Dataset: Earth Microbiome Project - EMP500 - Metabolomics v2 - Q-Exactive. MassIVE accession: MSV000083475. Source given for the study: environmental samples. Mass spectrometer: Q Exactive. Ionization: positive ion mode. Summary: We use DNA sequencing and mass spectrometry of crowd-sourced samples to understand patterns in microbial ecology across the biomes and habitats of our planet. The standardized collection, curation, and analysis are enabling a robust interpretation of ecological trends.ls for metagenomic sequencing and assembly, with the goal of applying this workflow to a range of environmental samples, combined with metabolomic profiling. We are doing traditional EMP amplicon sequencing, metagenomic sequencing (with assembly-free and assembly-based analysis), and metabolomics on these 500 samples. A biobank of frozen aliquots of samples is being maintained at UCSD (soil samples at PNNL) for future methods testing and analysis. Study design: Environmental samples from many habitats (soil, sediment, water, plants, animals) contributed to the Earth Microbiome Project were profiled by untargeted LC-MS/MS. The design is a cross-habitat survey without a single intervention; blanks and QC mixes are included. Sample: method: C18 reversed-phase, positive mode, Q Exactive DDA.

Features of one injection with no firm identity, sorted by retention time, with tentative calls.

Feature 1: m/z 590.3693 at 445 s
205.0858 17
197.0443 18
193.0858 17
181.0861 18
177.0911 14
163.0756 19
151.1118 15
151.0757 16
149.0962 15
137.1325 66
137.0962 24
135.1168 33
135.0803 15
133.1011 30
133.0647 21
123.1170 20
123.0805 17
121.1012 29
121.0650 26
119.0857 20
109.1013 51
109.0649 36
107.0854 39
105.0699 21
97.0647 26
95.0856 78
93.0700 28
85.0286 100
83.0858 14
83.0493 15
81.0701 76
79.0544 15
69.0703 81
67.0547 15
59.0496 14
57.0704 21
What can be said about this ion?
Formula candidates: C33H52NO8+ (96% of fragment height). If C33H52NO8+: fragment formulas: 205.0858 C12H13O3+, 197.0443 C9H9O5+, 193.0858 C11H13O3+, 181.0861 C10H13O3+, 177.0911 C11H13O2+, 163.0756 C10H11O2+, 151.1118 C10H15O+, 151.0757 C9H11O2+, 149.0962 C10H13O+, 137.1325 C10H17+, 137.0962 C9H13O+, 135.0803 C9H11O+, 133.0647 C9H9O+, 123.1170 C9H15+, 123.0805 C8H11O+, 121.0650 C8H9O+, 119.0857 C9H11+, 109.1013 C8H13+, 109.0649 C7H9O+, 107.0854 C8H11+, 105.0699 C8H9+, 97.0647 C6H9O+, 95.0856 C7H11+, 93.0700 C7H9+, 85.0286 C4H5O2+, 83.0858 C6H11+, 83.0493 C5H7O+, 81.0701 C6H9+, 79.0544 C6H7+, 69.0703 C5H9+, 67.0547 C5H7+, 59.0496 C3H7O+, 57.0704 C4H9+. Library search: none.

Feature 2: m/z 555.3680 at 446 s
555.3680 53 C34H51O6+ precursor
523.3451 23
499.3055 11 C30H43O6+ (loss of C4H8)
487.3111 11
467.2791 10 C29H39O5+ (loss of C5H12O)
455.2783 12 C28H39O5+ (loss of C6H12O)
427.2464 16
409.2389 10
379.2274 10 C25H31O3+ (loss of C9H20O3)
369.2057 15 C23H29O4+ (loss of C11H22O2)
341.1752 23 C21H25O4+
329.1757 11 C20H25O4+
327.1602 13
323.1664 17
281.1546 11
247.0963 10 C14H15O4+
187.1480 20 C14H19+
137.1324 32 C10H17+
135.1169 36
133.1012 12
127.0755 11 C7H11O2+
125.0600 15 C7H9O2+
123.1170 56 C9H15+
121.1011 22
119.0857 10 C9H11+
109.1013 18 C8H13+
107.0858 25 C8H11+
95.0855 34 C7H11+
93.0701 17 C7H9+
83.0857 56 C6H11+
83.0495 15 C5H7O+
81.0702 31 C6H9+
69.0703 100 C5H9+
67.0546 12 C5H7+
59.0496 11 C3H7O+
55.0548 12 C4H7+
What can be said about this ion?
C34H51O6+; most likely C34H50O6 as [M+H]+. No structure assigned. (p = 0.73)

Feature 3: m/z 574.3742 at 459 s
285.1845 5 C19H25O2+
247.0964 5 C14H15O4+
205.0859 7 C12H13O3+
201.1275 5 C14H17O+
195.1017 7 C11H15O3+
189.1275 5 C13H17O+
187.1115 4
181.0864 9 C10H13O3+
173.1327 5 C13H17+
163.1117 6 C11H15O+
163.0759 6 C10H11O2+
159.1167 4 C12H15+
153.1278 6 C10H17O+
147.1168 4 C11H15+
137.1324 15 C10H17+
135.1168 100
135.0807 5 C9H11O+
133.1012 7
123.1169 14 C9H15+
121.1014 11
119.0856 6 C9H11+
111.0803 5 C7H11O+
109.1013 12 C8H13+
109.0649 4 C7H9O+
107.0856 24 C8H11+
105.0700 4 C8H9+
97.0648 5 C6H9O+
95.0856 22 C7H11+
95.0491 5 C6H7O+
93.0700 22 C7H9+
85.0285 29 C4H5O2+
83.0857 5 C6H11+
83.0493 5 C5H7O+
81.0701 15 C6H9+
69.0702 25 C5H9+
57.0705 5 C4H9+
What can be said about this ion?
Tentative composition C33H52NO7+. This ion alone may not settle the call. (p = 0.77)

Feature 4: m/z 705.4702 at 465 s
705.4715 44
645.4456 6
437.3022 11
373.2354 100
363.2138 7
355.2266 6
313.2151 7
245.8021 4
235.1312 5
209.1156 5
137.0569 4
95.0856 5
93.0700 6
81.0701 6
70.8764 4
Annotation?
Low-mass fragments fit 93.0700 C7H9+, 81.0701 C6H9+. No confident formula. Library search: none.

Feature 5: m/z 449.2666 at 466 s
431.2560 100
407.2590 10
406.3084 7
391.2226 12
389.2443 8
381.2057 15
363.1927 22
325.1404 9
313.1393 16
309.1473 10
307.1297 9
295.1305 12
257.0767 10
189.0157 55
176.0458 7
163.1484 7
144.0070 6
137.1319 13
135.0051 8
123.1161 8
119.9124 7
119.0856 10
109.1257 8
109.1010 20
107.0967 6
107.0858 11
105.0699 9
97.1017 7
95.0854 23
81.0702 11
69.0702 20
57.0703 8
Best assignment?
Losses from the precursor: H2O to 431.2560. Low-mass fragments fit 163.1484 C12H19+, 119.0856 C9H11+, 109.1010 C8H13+, 107.0858 C8H11+, 105.0699 C8H9+, 95.0854 C7H11+, 81.0702 C6H9+, 69.0702 C5H9+, 57.0703 C4H9+. Formula candidates: C27H38NaO4+ (79% of fragment height). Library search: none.

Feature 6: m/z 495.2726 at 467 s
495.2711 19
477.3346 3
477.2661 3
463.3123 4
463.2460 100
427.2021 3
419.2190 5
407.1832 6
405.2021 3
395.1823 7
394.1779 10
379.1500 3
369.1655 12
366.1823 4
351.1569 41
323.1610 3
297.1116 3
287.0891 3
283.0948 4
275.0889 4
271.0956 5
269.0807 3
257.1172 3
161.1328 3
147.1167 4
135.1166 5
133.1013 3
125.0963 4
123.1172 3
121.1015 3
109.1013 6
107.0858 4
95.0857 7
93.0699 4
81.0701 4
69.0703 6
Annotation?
Losses from the precursor: CH4O to 463.2460. Low-mass fragments fit 109.1013 C8H13+, 95.0857 C7H11+, 69.0703 C5H9+. Formula candidates: C23H44O9P+ (81% of fragment height). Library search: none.

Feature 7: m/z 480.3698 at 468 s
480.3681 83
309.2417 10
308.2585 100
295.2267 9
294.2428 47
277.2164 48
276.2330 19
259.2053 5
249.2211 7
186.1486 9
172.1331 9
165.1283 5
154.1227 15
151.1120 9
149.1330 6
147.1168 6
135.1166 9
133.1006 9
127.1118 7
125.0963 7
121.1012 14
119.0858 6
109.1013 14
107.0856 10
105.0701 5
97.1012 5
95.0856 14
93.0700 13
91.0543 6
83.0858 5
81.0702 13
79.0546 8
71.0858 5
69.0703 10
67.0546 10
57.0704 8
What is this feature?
Formula candidates: C28H50NO5+ (96% of fragment height). Top candidate: [M+H]+ of C28H49NO5. If C28H50NO5+: assigned ions: 309.2417 C19H33O3+, 308.2585 C19H34NO2+, 295.2267 C18H31O3+, 294.2428 C18H32NO2+, 277.2164 C18H29O2+, 276.2330 C18H30NO+, 259.2053 C18H27O+, 249.2211 C17H29O+, 186.1486 C10H20NO2+, 172.1331 C9H18NO2+, 165.1283 C11H17O+, 154.1227 C9H16NO+, 151.1120 C10H15O+, 149.1330 C11H17+, 147.1168 C11H15+, 127.1118 C8H15O+, 125.0963 C8H13O+, 119.0858 C9H11+, 109.1013 C8H13+, 107.0856 C8H11+, 105.0701 C8H9+, 97.1012 C7H13+, 95.0856 C7H11+, 93.0700 C7H9+, 91.0543 C7H7+, 83.0858 C6H11+, 81.0702 C6H9+, 79.0546 C6H7+, 71.0858 C5H11+, 69.0703 C5H9+, 67.0546 C5H7+, 57.0704 C4H9+. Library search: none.

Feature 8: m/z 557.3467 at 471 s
557.3466 7 C33H49O7+ precursor
507.3105 7 C32H43O5+ (loss of CH6O2)
439.2475 5 C27H35O5+ (loss of C6H14O2)
369.1691 11 C22H25O5+ (loss of C11H24O2)
285.1484 7 C18H21O3+
215.1427 5 C15H19O+
189.1273 6 C13H17O+
187.1112 6 C13H15O+
179.1065 5 C11H15O2+
171.1168 4
165.0916 3
163.1120 5 C11H15O+
159.1168 6 C12H15+
149.0968 4
147.1170 4
145.1009 4 C11H13+
137.1324 34 C10H17+
135.1168 18
133.1012 6
123.1169 23 C9H15+
123.0806 9 C8H11O+
121.1013 7
119.0854 6 C9H11+
109.1013 11 C8H13+
107.0856 14 C8H11+
105.0700 6 C8H9+
95.0856 35 C7H11+
93.0699 7 C7H9+
83.0857 9 C6H11+
83.0494 3
81.0701 31 C6H9+
71.0497 4
69.0703 33 C5H9+
67.0546 5 C5H7+
59.0497 100 C3H7O+
57.0704 11 C4H9+
What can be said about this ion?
Tentative composition C33H49O7+. The call may need more than this one scan. (p = 0.60)

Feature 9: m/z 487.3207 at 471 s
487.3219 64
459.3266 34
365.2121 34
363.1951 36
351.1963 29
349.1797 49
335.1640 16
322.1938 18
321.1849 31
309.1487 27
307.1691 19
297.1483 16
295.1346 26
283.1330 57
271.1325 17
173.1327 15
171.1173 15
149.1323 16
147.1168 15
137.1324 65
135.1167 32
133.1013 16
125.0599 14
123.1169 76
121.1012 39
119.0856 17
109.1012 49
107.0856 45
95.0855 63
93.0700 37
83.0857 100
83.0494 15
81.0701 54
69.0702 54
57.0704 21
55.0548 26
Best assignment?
Losses from the precursor: CO to 459.3266. Formula candidates: C33H43O3+ (96% of fragment height). If C33H43O3+: assigned ions: 459.3266 C32H43O2+, 365.2121 C24H29O3+, 363.1951 C24H27O3+, 351.1963 C23H27O3+, 349.1797 C23H25O3+, 335.1640 C22H23O3+, 321.1849 C22H25O2+, 309.1487 C20H21O3+, 307.1691 C21H23O2+, 297.1483 C19H21O3+, 283.1330 C18H19O3+, 271.1325 C17H19O3+, 173.1327 C13H17+, 171.1173 C13H15+, 149.1323 C11H17+, 147.1168 C11H15+, 137.1324 C10H17+, 125.0599 C7H9O2+, 123.1169 C9H15+, 119.0856 C9H11+, 109.1012 C8H13+, 107.0856 C8H11+, 95.0855 C7H11+, 93.0700 C7H9+, 83.0857 C6H11+, 83.0494 C5H7O+, 81.0701 C6H9+, 69.0702 C5H9+, 57.0704 C4H9+, 55.0548 C4H7+. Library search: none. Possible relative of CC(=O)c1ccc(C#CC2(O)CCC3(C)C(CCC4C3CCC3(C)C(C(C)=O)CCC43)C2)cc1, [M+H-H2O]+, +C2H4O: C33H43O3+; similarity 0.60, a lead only.

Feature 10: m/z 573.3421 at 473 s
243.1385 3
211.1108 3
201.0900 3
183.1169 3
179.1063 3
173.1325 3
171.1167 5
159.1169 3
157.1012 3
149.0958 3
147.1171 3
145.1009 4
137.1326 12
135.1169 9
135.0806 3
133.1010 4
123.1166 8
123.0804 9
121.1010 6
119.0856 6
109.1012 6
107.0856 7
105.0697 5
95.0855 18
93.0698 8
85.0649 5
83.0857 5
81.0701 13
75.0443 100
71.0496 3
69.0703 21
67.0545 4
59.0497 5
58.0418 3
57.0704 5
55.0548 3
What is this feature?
Formula candidates: C33H49O8+ (96% of fragment height). Top candidate: [M+H]+ of C33H48O8. If C33H49O8+: peaks explained: 171.1167 C13H15+, 137.1326 C10H17+, 123.1166 C9H15+, 123.0804 C8H11O+, 119.0856 C9H11+, 109.1012 C8H13+, 107.0856 C8H11+, 105.0697 C8H9+, 95.0855 C7H11+, 93.0698 C7H9+, 85.0649 C5H9O+, 83.0857 C6H11+, 81.0701 C6H9+, 75.0443 C3H7O2+, 69.0703 C5H9+, 59.0497 C3H7O+, 57.0704 C4H9+. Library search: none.

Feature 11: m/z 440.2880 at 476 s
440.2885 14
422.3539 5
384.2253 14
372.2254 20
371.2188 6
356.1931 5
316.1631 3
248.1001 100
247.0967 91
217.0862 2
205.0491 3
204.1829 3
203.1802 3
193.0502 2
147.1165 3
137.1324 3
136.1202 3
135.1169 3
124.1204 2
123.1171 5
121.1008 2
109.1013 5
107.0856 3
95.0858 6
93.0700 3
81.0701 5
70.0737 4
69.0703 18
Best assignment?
Tentative composition C28H39O4+. What was isolated is the M+1 isotope of that ion.

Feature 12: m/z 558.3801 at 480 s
409.2734 9 C27H37O3+ (loss of C6H15NO3)
387.2176 8 C23H31O5+ (loss of C10H21NO)
247.0968 10 C14H15O4+
205.1221 7 C13H17O2+
205.0862 18 C12H13O3+
197.0449 12 C9H9O5+
195.1013 14 C11H15O3+
189.1277 9 C13H17O+
181.0861 18 C10H13O3+
177.1275 8 C12H17O+
171.1166 9 C13H15+
163.0757 12 C10H11O2+
161.1324 9 C12H17+
153.1275 49 C10H17O+
147.1167 10 C11H15+
139.1116 11 C9H15O+
137.1325 28 C10H17+
135.1168 100
135.0803 8 C9H11O+
133.1012 25
123.1168 24 C9H15+
121.1012 22
119.0855 13 C9H11+
109.1012 21 C8H13+
107.0856 33 C8H11+
105.0699 8 C8H9+
97.0648 8 C6H9O+
95.0856 39 C7H11+
93.0700 16 C7H9+
85.0286 83 C4H5O2+
83.0856 7 C6H11+
83.0494 11 C5H7O+
81.0701 27 C6H9+
71.0495 39 C4H7O+
69.0703 64 C5H9+
57.0704 8 C4H9+
What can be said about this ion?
Tentative composition C33H52NO6+. (p = 0.70)

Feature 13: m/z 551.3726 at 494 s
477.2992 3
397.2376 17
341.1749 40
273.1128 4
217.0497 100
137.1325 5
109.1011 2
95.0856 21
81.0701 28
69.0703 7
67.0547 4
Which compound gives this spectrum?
Formula candidates: C35H51O5+ (96% of fragment height). If C35H51O5+: fragments: 397.2376 C25H33O4+, 341.1749 C21H25O4+, 217.0497 C12H9O4+, 137.1325 C10H17+, 95.0856 C7H11+, 81.0701 C6H9+, 69.0703 C5H9+. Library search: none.

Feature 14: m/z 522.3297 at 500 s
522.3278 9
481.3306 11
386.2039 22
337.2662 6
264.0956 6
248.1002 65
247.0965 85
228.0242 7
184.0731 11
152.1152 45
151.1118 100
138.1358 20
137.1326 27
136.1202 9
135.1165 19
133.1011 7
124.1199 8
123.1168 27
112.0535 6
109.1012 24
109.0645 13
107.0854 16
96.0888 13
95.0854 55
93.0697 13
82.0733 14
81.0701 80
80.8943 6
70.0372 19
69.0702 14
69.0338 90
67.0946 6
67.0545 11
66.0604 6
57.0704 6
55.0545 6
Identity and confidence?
Low-mass fragments fit 151.1118 C10H15O+, 137.1326 C10H17+, 123.1168 C9H15+, 109.1012 C8H13+, 109.0645 C7H9O+, 107.0854 C8H11+, 95.0854 C7H11+, 93.0697 C7H9+, 81.0701 C6H9+, 69.0702 C5H9+, 69.0338 C4H5O+, 67.0545 C5H7+, 57.0704 C4H9+, 55.0545 C4H7+. No confident formula. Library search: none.

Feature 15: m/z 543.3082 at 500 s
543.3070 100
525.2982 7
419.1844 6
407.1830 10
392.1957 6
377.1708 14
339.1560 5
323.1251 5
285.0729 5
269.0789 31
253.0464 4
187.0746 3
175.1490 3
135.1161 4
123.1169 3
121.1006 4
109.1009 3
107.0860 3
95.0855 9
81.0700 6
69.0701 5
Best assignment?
Losses from the precursor: H2O to 525.2982. Low-mass fragments fit 123.1169 C9H15+, 109.1009 C8H13+, 107.0860 C8H11+, 95.0855 C7H11+, 81.0700 C6H9+, 69.0701 C5H9+. No confident formula. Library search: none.
